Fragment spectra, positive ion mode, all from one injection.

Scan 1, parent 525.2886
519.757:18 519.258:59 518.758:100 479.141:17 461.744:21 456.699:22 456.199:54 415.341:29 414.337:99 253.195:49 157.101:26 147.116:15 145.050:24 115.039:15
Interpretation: By mass alone: 157.101 C12H13+, 147.116 C11H15+, 115.039 C5H7O3+. Formula: undetermined. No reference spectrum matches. It comes off at 2.7 min.

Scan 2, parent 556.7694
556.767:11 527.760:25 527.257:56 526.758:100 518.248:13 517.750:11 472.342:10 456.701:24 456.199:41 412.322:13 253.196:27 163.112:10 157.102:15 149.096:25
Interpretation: Precursor loses CH2O to 526.758. By mass alone: 163.112 C11H15O+, 157.102 C12H13+, 149.096 C10H13O+. Formula: undetermined. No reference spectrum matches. It comes off at 2.6 min.

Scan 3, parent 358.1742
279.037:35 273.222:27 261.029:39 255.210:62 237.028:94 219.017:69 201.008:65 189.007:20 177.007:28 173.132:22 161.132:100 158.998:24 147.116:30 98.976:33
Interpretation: Likely calcium adduct ion: CaC10H30N4O7+. It comes off at 2.8 min.

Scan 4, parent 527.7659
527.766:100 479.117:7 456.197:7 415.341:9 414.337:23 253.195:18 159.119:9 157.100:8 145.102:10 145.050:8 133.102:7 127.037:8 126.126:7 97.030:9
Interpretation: By mass alone: 133.102 C10H13+. Formula: undetermined. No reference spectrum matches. It comes off at 2.6 min.

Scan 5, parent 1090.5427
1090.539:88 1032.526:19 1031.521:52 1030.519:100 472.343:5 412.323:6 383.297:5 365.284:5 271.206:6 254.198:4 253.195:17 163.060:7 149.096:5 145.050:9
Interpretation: Likely formula C52H83NO23 ([M+H]+, ion C52H84NO23+). It comes off at 2.6 min.
Candidates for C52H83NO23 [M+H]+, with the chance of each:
  CC(=O)OC1CC(C)CNC12OC1CC3C4CC=C5CC(OC6OC(CO)C(OC7OC(CO)C(O)C(OC8OCC(O)C(O)C8O)C7OC7OC(CO)C(O)C(O)C7O)C(O)C6O)CCC5(C)C4CCC3(C)C1C2C (in silico), p=0.20
  none of these, p=0.80
Assigned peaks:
  1090.539: precursor
  1030.519: C50H80NO21+ (C2H4O2 lost)
  472.343: C29H46NO4+
  412.323: C27H42NO2+
  365.284: C26H37O+
  271.206: C19H27O+
  253.195: C19H25+
  163.060: C6H11O5+
  149.096: C10H13O+
  145.050: C6H9O4+

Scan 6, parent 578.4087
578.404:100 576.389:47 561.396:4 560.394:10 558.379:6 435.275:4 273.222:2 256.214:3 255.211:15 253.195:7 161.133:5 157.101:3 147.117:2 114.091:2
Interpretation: Likely formula C33H55NO7 ([M+H]+, ion C33H56NO7+). It comes off at 2.7 min.

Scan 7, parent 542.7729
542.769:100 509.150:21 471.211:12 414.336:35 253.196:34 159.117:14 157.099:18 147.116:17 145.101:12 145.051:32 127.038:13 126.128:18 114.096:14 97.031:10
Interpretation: By mass alone: 159.117 C12H15+, 147.116 C11H15+, 145.101 C11H13+, 126.128 C8H16N+. Formula: undetermined. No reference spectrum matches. It comes off at 2.6 min.

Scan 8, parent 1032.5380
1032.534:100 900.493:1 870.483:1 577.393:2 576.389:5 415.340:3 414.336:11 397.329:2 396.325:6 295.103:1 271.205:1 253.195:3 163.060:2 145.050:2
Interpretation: Tentatively CC1CC(O)C2C(C)C3C(CC4C5CC=C6CC(OC7OC(CO)C(OC8OC(CO)C(O)C(OC9OCC(O)C(O)C9O)C8OC8OC(CO)C(O)C(O)C8O)C(O)C7O)CCC6(C)C5CCC43C)N2C1 or a related isomer (C50H81NO21, [M+H]+). Likely class: Steroids and steroid derivatives. It comes off at 2.6 min.
Candidates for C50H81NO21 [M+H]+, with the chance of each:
  Dehydrotomatine, CC1CCC2(NC1)OC1CC3C4CC=C5CC(OC6OC(CO)C(OC7OC(CO)C(O)C(OC8OCC(O)C(O)C8O)C7OC7OC(CO)C(O)C(O)C7O)C(O)C6O)CCC5(C)C4CCC3(C)C1C2C, p=0.29
  CC1CCC2(C)C(=NC1)OC1CC3C4CCC5CC(OC6OC(CO)C(OC7OC(CO)C(O)C(OC8OCC(O)C(O)C8O)C7OC7OC(CO)C(O)C(O)C7O)C(O)C6O)CCC5(C)C4CCC3(C)C12, p=0.09
  CC1CC(O)C2C(C)C3C(CC4C5CC=C6CC(OC7OC(CO)C(OC8OC(CO)C(O)C(OC9OCC(O)C(O)C9O)C8OC8OC(CO)C(O)C(O)C8O)C(O)C7O)CCC6(C)C5CCC43C)N2C1, p=0.06
  none of these, p=0.56
Assigned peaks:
  1032.534: precursor
  900.493: C45H74NO17+
  870.483: C44H72NO16+
  576.389: C33H54NO7+
  414.336: C27H44NO2+
  396.325: C27H42NO+
  295.103: C11H19O9+
  271.205: C19H27O+
  253.195: C19H25+
  163.060: C6H11O5+
  145.050: C6H9O4+

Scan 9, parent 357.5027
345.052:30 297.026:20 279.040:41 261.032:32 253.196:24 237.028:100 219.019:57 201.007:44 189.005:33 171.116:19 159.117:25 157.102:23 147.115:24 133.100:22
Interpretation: By mass alone: 157.102 C12H13+. Formula: undetermined. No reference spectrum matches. It comes off at 2.7 min.

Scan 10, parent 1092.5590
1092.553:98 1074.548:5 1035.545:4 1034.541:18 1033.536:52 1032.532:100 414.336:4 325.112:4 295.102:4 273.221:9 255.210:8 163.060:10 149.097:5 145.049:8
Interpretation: Best ion formula, uncertain: C52H86NO23+. It comes off at 2.7 min.
Candidates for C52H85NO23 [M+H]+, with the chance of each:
  CC(=O)OC1CC(C)CNC12OC1CC3C4CCC5CC(OC6OC(CO)C(OC7OC(CO)C(O)C(OC8OCC(O)C(O)C8O)C7OC7OC(CO)C(O)C(O)C7O)C(O)C6O)CCC5(C)C4CCC3(C)C1C2C, p=0.40
  none of these, p=0.60
Assigned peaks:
  1092.553: precursor
  1074.548: C52H84NO22+ (H2O lost)
  1032.532: C50H82NO21+ (C2H4O2 lost)
  295.102: C11H19O9+
  273.221: C19H29O+
  255.210: C19H27+
  163.060: C6H11O5+
  149.097: C10H13O+
  145.049: C6H9O4+

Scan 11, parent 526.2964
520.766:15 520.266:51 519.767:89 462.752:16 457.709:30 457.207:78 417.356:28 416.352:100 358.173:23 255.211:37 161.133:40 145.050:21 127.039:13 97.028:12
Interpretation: By mass alone: 161.133 C12H17+, 127.039 C6H7O3+, 97.028 C5H5O2+. Formula: undetermined. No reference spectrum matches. It comes off at 2.8 min.

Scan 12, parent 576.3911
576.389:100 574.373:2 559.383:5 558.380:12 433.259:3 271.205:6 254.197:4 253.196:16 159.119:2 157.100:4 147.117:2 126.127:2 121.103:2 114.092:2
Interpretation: Tentatively 3beta-{O-glucopyranosyloxy}-22alphaN-spirosol-5-ene, CC1CCC2(NC1)OC1CC3C4CC=C5CC(OC6OC(CO)C(O)C(O)C6O)CCC5(C)C4CCC3(C)C1C2C or a related isomer (C33H53NO7, [M+H]+). Likely class: Steroids and steroid derivatives. It comes off at 2.6 min.
Candidates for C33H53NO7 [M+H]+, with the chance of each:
  3beta-{O-glucopyranosyloxy}-22alphaN-spirosol-5-ene, CC1CCC2(NC1)OC1CC3C4CC=C5CC(OC6OC(CO)C(O)C(O)C6O)CCC5(C)C4CCC3(C)C1C2C, p=0.55
  none of these, p=0.45
Assigned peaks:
  576.389: precursor
  558.380: C33H52NO6+ (H2O lost)
  433.259: C25H37O6+
  271.205: C19H27O+
  253.196: C19H25+
  157.100: C12H13+
  147.117: C11H15+
  126.127: C8H16N+
  114.092: C6H12NO+

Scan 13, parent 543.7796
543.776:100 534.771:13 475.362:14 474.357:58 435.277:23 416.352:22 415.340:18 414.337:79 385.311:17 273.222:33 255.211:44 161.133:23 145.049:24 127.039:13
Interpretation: By mass alone: 161.133 C12H17+, 127.039 C6H7O3+. Formula: undetermined. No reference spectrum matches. It comes off at 2.7 min.

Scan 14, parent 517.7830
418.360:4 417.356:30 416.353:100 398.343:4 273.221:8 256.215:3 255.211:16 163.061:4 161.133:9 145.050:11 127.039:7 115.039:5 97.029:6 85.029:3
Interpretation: By mass alone: 161.133 C12H17+, 127.039 C6H7O3+, 115.039 C5H7O3+. Formula: undetermined. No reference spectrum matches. It comes off at 2.8 min.

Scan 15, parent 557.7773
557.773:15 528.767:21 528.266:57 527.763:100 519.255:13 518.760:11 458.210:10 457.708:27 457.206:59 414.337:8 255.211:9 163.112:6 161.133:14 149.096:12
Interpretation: Precursor loses CH2O to 527.763. By mass alone: 163.112 C11H15O+, 161.133 C12H17+, 149.096 C10H13O+. Formula: undetermined. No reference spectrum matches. It comes off at 2.7 min.

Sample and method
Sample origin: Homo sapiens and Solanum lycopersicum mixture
MS platform: maXis
Study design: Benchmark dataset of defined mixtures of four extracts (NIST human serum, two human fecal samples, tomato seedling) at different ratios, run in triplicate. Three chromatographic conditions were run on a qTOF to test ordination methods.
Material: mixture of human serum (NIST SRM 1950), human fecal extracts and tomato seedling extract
Extract: 70/30 methanol/water, SPE Oasis HLB
Serum percent: 0
Study: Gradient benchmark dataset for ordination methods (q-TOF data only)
